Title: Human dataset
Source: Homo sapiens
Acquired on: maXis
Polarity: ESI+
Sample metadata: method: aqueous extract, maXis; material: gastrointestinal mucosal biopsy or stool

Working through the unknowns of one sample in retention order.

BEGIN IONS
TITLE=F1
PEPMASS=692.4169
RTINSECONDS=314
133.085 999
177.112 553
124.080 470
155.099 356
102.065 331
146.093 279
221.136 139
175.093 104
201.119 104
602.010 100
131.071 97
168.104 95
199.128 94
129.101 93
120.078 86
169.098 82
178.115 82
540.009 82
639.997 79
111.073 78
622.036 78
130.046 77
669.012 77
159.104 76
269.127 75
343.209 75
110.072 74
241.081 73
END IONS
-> Fragments with one fitting formula: 131.071 C6H11O3+, 102.065 C3H8N3O+. No confident formula. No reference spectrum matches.

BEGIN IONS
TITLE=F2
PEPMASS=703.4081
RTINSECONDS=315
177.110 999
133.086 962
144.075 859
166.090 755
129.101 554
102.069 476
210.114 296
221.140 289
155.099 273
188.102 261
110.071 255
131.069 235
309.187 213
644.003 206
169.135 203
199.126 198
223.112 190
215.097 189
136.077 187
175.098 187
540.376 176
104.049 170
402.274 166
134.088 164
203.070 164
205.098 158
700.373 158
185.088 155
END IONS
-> Fragments with one fitting formula: 144.075 C5H10N3O2+, 104.049 C7H6N+. No confident formula. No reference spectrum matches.

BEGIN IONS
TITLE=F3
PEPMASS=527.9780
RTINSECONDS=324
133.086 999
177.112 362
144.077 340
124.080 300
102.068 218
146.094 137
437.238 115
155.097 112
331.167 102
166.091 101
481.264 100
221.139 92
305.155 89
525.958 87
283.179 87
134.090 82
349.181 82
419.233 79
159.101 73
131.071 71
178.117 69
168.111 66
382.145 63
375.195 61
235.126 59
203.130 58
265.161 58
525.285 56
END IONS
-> Fragments with one fitting formula: 133.086 C6H13O3+, 131.071 C6H11O3+. No confident formula. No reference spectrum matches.

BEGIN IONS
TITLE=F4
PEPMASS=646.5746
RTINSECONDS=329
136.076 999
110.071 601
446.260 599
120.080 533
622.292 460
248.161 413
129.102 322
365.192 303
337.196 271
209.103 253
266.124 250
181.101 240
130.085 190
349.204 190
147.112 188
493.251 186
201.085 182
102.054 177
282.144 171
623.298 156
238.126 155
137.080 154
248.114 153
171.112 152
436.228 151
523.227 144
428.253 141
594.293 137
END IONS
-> Fragments with one fitting formula: 147.112 C6H15N2O2+, 120.080 C8H10N+, 102.054 C4H8NO2+. No confident formula. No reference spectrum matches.

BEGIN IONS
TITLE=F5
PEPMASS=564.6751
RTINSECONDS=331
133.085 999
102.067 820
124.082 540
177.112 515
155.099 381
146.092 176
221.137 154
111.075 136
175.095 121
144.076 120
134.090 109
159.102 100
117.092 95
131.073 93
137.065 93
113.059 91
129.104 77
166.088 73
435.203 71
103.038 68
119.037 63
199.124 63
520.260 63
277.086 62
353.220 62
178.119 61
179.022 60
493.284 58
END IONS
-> Fragments with one fitting formula: 159.102 C8H15O3+, 144.076 C5H10N3O2+, 103.038 C4H7O3+. No confident formula. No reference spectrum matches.

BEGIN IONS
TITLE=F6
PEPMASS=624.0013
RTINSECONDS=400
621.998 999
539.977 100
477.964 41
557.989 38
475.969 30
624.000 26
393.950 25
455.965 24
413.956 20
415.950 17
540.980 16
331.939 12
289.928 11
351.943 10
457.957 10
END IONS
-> Reads as inorganic or metal-containing ion. Estimated probability 0.80.

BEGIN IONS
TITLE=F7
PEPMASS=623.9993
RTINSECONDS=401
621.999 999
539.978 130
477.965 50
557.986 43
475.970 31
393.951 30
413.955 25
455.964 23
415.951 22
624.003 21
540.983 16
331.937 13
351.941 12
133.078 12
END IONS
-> Reads as inorganic or metal-containing ion. Estimated probability 0.80.

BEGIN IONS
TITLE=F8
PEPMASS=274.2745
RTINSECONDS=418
274.274 999 precursor
256.264 219 C16H34NO+
102.091 84 C5H12NO+
106.085 73
230.248 55 C14H32NO+
257.264 40
228.231 25 C14H30NO+
212.232 24
231.251 23
59.088 17
151.969 16
106.108 15
211.980 15
107.086 14
177.094 14
258.279 14
213.243 14
99.984 14
103.093 14
168.913 14
140.112 13
88.073 13
233.145 13
136.926 13
264.891 12
156.980 12
170.932 12
213.924 12
END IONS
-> Best ion formula, uncertain: C16H36NO2+. Estimated probability 0.84.
Possible structures (probability): 0.28 Palmitic acid, CCCCCCCCCCCCCCCC(=O)O as [M+NH4]+; 0.15 Lauryldiethanolamine, CCCCCCCCCCCCN(CCO)CCO as [M+H]+; 0.57 none of these

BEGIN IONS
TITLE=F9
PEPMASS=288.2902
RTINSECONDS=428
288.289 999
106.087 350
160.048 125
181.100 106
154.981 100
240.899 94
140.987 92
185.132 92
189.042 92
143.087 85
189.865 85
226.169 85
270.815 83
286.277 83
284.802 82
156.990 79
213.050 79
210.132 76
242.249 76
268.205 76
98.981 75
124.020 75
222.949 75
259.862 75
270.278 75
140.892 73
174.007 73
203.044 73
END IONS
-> Best ion formula, uncertain: C17H38NO2+.

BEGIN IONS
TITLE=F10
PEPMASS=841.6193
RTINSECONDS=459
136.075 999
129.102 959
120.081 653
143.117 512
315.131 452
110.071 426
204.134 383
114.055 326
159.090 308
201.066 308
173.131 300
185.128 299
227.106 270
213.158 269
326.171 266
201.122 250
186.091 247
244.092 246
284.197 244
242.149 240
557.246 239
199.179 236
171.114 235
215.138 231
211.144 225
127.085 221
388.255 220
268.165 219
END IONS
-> Fragments with one fitting formula: 120.081 C8H10N+, 114.055 C5H8NO2+. No confident formula. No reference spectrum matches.

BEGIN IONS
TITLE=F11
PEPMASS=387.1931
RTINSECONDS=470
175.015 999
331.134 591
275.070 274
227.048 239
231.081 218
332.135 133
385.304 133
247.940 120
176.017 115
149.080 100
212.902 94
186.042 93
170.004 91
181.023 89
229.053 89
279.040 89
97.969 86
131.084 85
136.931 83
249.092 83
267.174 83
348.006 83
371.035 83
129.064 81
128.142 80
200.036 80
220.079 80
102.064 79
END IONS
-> Best ion formula, uncertain: C21H27N2O5+. Much of the strong signal is not assigned to this ion.

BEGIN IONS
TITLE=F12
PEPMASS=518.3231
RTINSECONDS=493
184.074 999 C5H15NO4P+
166.058 86
185.079 85
258.110 80
125.003 79
335.259 76
500.304 76
104.109 71
303.063 68
137.045 64
426.887 64
95.088 62
477.125 62
164.025 60
228.900 59
472.770 59
399.024 59
276.801 57
105.109 56
220.864 55
161.048 55
184.030 55
333.807 55
147.987 54
265.066 53
293.107 53
334.381 53
351.996 53
END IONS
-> Tentatively the lipid LPC 18:3 (C26H48NO7P, [M+H]+). Estimated probability 0.59.

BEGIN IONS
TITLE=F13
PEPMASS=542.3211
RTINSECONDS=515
483.248 999 C23H41NaO7P+
104.107 472 C5H14NO+
484.252 331
184.074 245 C12H10NO+
146.981 239 C2H5NaO4P+
542.321 210 precursor
337.272 195
338.278 113
485.254 77
337.202 62
502.325 38
176.997 35
240.103 34
105.109 33
503.321 30
473.195 29
162.946 28
123.116 28
221.013 28
105.070 26
185.073 26
322.963 24
539.823 24
509.763 23
510.268 23
107.084 23
440.224 23
439.226 23
END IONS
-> Likely formula C26H50NO7P ([M+Na]+, ion C26H50NNaO7P+). Likely class: Glycerophospholipids. Estimated probability 0.97.

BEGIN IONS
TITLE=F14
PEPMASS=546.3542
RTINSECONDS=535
184.073 999 C5H15NO4P+
104.106 211 C5H14NO+
546.355 202 precursor
124.999 82 C2H6O4P+
528.342 76 C28H51NO6P+
185.076 57
166.064 57 C12H8N+
363.287 47 C23H39O3+
258.112 34
146.984 32
105.110 30
544.346 27
529.345 26
199.034 25
469.271 21
312.049 20
163.017 18
109.103 16
453.246 16
95.088 16
146.095 16
437.224 16
110.075 16
186.078 16
129.014 15
491.225 15
214.881 15
403.710 15
END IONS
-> Tentatively the lipid LPC 20:3 (C28H52NO7P, [M+H]+). Estimated probability 0.50.

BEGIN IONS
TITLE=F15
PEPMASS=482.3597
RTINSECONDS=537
104.106 999 C5H14NO+
482.359 880 precursor
184.073 782 C5H15NO4P+
339.290 653 C21H39O3+
125.001 437
185.079 159
309.298 134
340.294 134
308.294 107
152.050 90
112.057 87
199.039 80
303.080 80
248.890 78
349.814 77
58.016 74
155.008 74
248.238 74 C17H30N+
258.857 74
227.117 72
298.883 72
316.002 72
384.737 72
121.099 71
196.858 71
439.160 71
441.253 71
389.202 70
END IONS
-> Probably LPC O-16:0, C24H52NO6P, as [M+H]+. This scan alone may not settle the call. Estimated probability 0.70.

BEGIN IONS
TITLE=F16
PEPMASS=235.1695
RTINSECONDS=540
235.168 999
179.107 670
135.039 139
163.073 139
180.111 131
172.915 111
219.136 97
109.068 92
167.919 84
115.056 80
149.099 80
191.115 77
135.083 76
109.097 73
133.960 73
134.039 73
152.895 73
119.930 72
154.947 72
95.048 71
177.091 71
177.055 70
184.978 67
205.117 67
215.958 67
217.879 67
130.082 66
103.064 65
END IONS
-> Best ion formula, uncertain: C15H23O2+.

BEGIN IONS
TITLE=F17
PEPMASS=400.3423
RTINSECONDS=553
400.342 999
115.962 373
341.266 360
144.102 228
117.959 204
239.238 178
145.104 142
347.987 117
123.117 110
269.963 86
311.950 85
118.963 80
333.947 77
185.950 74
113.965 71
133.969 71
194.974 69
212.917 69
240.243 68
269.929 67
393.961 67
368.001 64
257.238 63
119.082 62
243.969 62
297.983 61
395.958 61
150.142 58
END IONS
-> Ion formula C23H46NO4+; adduct and structure open.

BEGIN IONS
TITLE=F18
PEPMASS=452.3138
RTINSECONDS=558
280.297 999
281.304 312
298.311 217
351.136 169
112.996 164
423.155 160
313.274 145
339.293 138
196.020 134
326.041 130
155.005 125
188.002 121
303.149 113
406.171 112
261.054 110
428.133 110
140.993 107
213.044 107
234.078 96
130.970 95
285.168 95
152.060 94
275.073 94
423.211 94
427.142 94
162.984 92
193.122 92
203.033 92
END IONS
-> Ion formula C22H47NO6P+; adduct and structure open. This scan alone may not settle the call.

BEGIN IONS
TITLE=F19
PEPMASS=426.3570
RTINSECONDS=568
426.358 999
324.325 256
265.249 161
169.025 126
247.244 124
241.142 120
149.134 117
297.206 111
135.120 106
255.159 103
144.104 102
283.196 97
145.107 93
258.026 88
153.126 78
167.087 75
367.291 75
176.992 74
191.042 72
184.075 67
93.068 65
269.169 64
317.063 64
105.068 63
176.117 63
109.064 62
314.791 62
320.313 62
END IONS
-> Best ion formula, uncertain: C25H48NO4+.
